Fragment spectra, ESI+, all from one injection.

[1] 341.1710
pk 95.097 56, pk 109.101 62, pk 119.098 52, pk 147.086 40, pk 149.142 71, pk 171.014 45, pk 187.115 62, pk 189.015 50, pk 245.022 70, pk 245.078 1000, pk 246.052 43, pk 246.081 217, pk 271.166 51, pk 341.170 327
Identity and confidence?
C19H26NaO4+; most likely C19H26O4 as [M+Na]+. No structure assigned. This scan alone may not settle the call. RT 413 s.
Annotated peaks: 341.170 = C19H26NaO4+ (precursor); 271.166 = C16H24NaO2+ loss of C3H2O2; 189.015 = C8H6NaO4+ loss of C11H20; 109.101 = C8H13+
Candidates for C19H26O4 [M+Na]+, with the chance of each: 0.30 CCCCOC(=O)c1ccccc1C(=O)OC1(C)CCCCC1; 0.08 CC(C)COC(=O)c1ccccc1C(=O)OC1(C)CCCCC1; 0.05 CCCCOC(=O)c1ccccc1C(=O)OC(C)C1CCCC1; 0.57 not listed

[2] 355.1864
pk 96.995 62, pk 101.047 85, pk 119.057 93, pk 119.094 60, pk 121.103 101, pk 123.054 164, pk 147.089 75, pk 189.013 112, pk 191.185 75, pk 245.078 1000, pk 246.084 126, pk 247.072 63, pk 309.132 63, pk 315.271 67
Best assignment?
C20H28NaO4+; most likely C20H28O4 as [M+Na]+. No structure assigned. Likely class: Benzene and substituted derivatives. This scan alone may not settle the call. RT 431 s.

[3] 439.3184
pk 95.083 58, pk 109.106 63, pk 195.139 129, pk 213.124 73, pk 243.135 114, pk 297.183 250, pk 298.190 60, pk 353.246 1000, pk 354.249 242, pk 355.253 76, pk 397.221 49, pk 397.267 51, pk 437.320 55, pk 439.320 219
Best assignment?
Composition C27H44NaO3+; not identified further. This ion alone may not settle the call. RT 453 s.

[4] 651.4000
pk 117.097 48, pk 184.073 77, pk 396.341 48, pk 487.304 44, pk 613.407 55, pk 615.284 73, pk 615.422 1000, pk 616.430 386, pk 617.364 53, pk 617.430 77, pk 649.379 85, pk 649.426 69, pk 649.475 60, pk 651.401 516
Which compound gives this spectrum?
C35H61ClNaO7+; most likely C35H61ClO7 as [M+Na]+. No structure assigned. This scan alone may not settle the call. RT 465 s.
Annotated peaks: 651.401 = C35H61ClNaO7+ (precursor); 615.422 = C35H60NaO7+ loss of HCl; 487.304 = C27H44NaO6+ loss of C8H17ClO
Candidates for C35H61ClO7 [M+Na]+, with the chance of each: 0.37 CCC(CCC(C)C1CCC2C3CC(Cl)C4(O)CC(OC5OC(CO)C(O)C(O)C5O)CCC4(C)C3CCC12C)C(C)C; 0.63 not listed

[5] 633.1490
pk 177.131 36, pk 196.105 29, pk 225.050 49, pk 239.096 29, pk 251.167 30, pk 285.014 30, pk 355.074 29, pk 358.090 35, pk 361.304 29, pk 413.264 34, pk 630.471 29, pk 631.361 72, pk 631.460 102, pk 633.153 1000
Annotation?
Likely siloxane background ion. This scan alone may not settle the call. RT 487 s.

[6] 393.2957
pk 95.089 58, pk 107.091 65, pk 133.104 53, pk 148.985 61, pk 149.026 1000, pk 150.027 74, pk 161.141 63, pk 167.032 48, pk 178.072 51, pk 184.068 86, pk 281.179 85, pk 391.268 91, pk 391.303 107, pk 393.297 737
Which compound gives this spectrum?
Ion formula probably C22H42NaO4+. This scan alone may not settle the call. Much of the strong signal is not assigned to this ion. RT 488 s.

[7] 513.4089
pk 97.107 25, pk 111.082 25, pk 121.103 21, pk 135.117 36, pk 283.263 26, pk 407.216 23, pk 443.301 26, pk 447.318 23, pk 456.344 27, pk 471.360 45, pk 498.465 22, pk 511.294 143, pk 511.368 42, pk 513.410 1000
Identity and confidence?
Losses from the precursor: C3H6 to 471.360. Low-mass fragments fit 135.117 C10H15+. No confident formula. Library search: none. RT 502 s.

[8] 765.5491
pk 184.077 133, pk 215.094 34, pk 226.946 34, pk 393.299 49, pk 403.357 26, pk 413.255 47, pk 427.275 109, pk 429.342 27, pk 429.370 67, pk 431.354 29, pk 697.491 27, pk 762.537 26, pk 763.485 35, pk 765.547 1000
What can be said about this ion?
A weak lead: SM 38:6;O3, C43H77N2O7P, [M+H]+. This scan alone may not settle the call. RT 504 s.
Annotated peaks: 765.547 = C43H78N2O7P+ (precursor); 697.491 = C38H70N2O7P+ loss of C5H8; 427.275 = C22H40N2O4P+; 403.357 = C27H47O2+; 184.077 = C12H10NO+

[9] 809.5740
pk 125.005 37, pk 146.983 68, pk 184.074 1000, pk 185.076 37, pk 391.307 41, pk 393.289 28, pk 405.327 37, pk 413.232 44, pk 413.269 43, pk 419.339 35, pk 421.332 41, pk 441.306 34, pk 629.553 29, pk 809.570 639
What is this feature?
Ion formula probably C45H82N2O8P+. This scan alone may not settle the call. RT 504 s.
Annotated peaks: 809.570 = C45H82N2O8P+ (precursor); 146.983 = C4H4O4P+

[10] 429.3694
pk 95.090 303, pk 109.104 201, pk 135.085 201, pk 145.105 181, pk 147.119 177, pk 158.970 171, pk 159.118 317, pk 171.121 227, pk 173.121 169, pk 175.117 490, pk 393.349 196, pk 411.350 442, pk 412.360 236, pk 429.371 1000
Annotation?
Ion formula probably C29H49O2+. Much of the strong signal is not assigned to this ion. RT 505 s.

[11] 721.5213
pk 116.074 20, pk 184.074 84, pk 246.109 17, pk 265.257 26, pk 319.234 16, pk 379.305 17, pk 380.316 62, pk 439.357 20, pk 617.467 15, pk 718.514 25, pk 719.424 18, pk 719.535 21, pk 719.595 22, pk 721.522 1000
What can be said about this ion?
A weak lead: SM 36:6;O2, C41H73N2O6P, [M+H]+. This scan alone may not settle the call. RT 505 s.
Annotated peaks: 721.522 = C41H74N2O6P+ (precursor); 380.316 = C23H42NO3+; 246.109 = C7H21NO6P+

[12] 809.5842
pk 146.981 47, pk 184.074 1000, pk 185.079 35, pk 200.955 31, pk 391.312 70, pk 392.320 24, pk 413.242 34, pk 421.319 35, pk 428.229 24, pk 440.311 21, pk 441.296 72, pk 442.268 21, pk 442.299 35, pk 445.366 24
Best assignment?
Ion formula probably C45H82N2O8P+. This scan alone may not settle the call. RT 506 s.

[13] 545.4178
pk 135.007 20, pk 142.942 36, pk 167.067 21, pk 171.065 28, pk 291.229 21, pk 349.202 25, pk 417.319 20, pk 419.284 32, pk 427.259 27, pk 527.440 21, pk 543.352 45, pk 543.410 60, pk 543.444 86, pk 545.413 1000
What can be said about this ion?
Ion formula probably C32H58NaO5+. This scan alone may not settle the call. RT 509 s.

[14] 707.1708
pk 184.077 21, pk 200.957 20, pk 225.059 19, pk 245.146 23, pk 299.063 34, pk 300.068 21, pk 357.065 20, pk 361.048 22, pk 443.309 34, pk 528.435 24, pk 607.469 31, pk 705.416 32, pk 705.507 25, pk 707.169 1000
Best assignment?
Likely siloxane background ion. This scan alone may not settle the call. RT 513 s.

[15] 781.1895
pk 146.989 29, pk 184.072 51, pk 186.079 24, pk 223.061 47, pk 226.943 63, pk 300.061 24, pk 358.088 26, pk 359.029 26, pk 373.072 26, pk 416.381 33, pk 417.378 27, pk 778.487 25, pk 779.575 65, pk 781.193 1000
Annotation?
Likely siloxane background ion. This scan alone may not settle the call. RT 536 s.

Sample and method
Source given for the study: animalia
MS platform: maXis
Preparation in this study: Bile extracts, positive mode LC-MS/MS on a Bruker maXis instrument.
Material: bile
Method: positive mode LC-MS/MS, maXis
Project: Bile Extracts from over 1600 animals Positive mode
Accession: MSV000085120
